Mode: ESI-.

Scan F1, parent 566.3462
- 281.249	100 C18H33O2-
- 506.325	86 C25H49NO7P- (loss of C2H4O2)
- 566.348	39 C27H53NO9P- precursor
Interpretation: Likely formula C26H52NO7P ([M+HCOO]-, ion C27H53NO9P-). Confidence 0.98.

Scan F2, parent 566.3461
- 78.959	9 O3P-
- 281.249	100 C18H33O2-
- 506.325	53 C25H49NO7P- (loss of C2H4O2)
Interpretation: Likely formula C26H52NO7P ([M+HCOO]-, ion C27H53NO9P-). Class: Glycerophospholipids. Confidence 0.99.

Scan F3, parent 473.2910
- 71.050	5 C4H7O-
- 317.212	6 C20H29O3-
- 473.291	100 C28H41O6- precursor
Interpretation: Likely formula C28H42O6 ([M-H]-, ion C28H41O6-). A better scan would help confirm this. Confidence 0.80.

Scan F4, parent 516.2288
- 364.109	43 C23H14N3O2-
- 376.108	15
- 404.141	17 C26H18N3O2-
- 418.156	11 C27H20N3O2- (loss of C6H10O)
- 488.234	67 C32H30N3O2- (loss of CO)
- 516.230	100 C33H30N3O3- precursor
Interpretation: Best ion formula, uncertain: C33H30N3O3-. Confidence 0.73.

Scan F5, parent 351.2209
- 94.981	13 CH3O3S-
- 96.960	6 HO4S-
- 351.222	100 C17H35O5S- precursor
Interpretation: Likely formula C17H36O5S ([M-H]-, ion C17H35O5S-). Confidence 0.78.

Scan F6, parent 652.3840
- 602.336	6
- 603.336	3
- 616.407	100 C32H58NO10- (loss of HCl)
- 617.410	37
- 618.413	9
- 652.384	89 C32H59ClNO10- precursor
Interpretation: Probably HexCer 26:2;O4, C32H59NO10, as [M+Cl]-. Another ion of the same compound would help confirm this. Confidence 0.73.

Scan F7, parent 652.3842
- 78.959	14 CClO2-
- 616.408	46 C32H58NO10- (loss of HCl)
- 652.381	100 C32H59ClNO10- precursor
Interpretation: Probably HexCer 26:2;O4, C32H59NO10, as [M+Cl]-. Another ion of the same compound would help confirm this. Confidence 0.72.

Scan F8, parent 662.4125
- 59.014	10 C2H3O2-
- 71.014	8 C3H3O2-
- 78.959	10
- 89.024	14 C3H5O3-
- 183.102	31 C10H15O3-
- 227.092	9 C11H15O5-
- 255.233	23 C16H31O2-
- 436.344	11 C26H46NO4-
- 616.407	100 C32H58NO10- (loss of CH2O2)
Interpretation: Composition C33H60NO12-; not identified further. A better scan would help confirm this. Confidence 0.94.

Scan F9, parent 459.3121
- 299.259	31 C18H35O3-
- 300.263	7
- 459.312	100 C28H43O5- precursor
Interpretation: Composition C28H43O5-; not identified further. A better scan would help confirm this. Confidence 0.92.

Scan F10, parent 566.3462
- 146.046	8 C5H8NO4-
- 299.259	16 C18H35O3-
- 300.262	3
- 459.312	50
- 460.315	16
- 566.346	100 C27H53NO9P- precursor
Interpretation: Likely formula C26H52NO7P ([M+HCOO]-, ion C27H53NO9P-). A better scan would help confirm this. Confidence 0.93.

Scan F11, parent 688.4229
- 125.097	51 C8H13O-
- 201.114	50 C10H17O4-
- 279.233	50 C18H31O2-
- 688.422	100 C35H63NO10P- precursor
Interpretation: Best ion formula, uncertain: C35H63NO10P-.

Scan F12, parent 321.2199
- 78.959	35 O3P-
- 209.095	7 C8H18O4P-
- 321.220	100 C16H34O4P- precursor
Interpretation: Likely formula C16H35O4P ([M-H]-, ion C16H34O4P-). Class: Organic phosphoric acids and derivatives. Confidence 0.98.
Possible structures for C16H35O4P [M-H]- (probability): Bis(2-ethylhexyl) phosphate, CCCCC(CC)COP(=O)(O)OCC(CC)CCCC 0.30 | dioctyl hydrogen phosphate, CCCCCCCCOP(=O)(O)OCCCCCCCC 0.09 | bis(6-methylheptyl) hydrogen phosphate, CC(C)CCCCCOP(=O)(O)OCCCCCC(C)C 0.06 | other 0.55

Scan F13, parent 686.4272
- 473.291	12 C23H42ClN4O4-
- 474.295	4
- 686.427	100 C34H61ClN5O7- precursor
Interpretation: Likely formula C34H61N5O7 ([M+Cl]-, ion C34H61ClN5O7-). A better scan would help confirm this. Confidence 0.78.

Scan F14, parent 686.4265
- 61.988	18
- 72.045	14 C3H6NO-
- 88.040	19 C3H6NO2-
- 129.067	18 C5H9N2O2-
- 129.103	20 C6H13N2O-
- 193.135	17 C11H17N2O-
- 207.151	16 C12H19N2O-
- 210.161	27 C11H20N3O-
- 224.177	25 C12H22N3O-
- 228.172	22 C11H22N3O2-
- 242.188	23 C12H24N3O2-
- 341.220	68 C16H29N4O4-
- 355.235	60 C17H31N4O4-
- 424.256	12 C20H34N5O5-
- 511.387	30
- 525.403	21
- 650.451	100 C34H60N5O7- (loss of HCl)
- 686.426	12 C34H61ClN5O7- precursor
Interpretation: Best ion formula, uncertain: C34H61ClN5O7-. Confidence 0.83.

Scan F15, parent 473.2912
- 341.249	26 C23H33O2-
- 355.265	7 C24H35O2-
- 473.291	100 C28H41O6- precursor
Interpretation: Likely formula C28H42O6 ([M-H]-, ion C28H41O6-). Confidence 0.88.
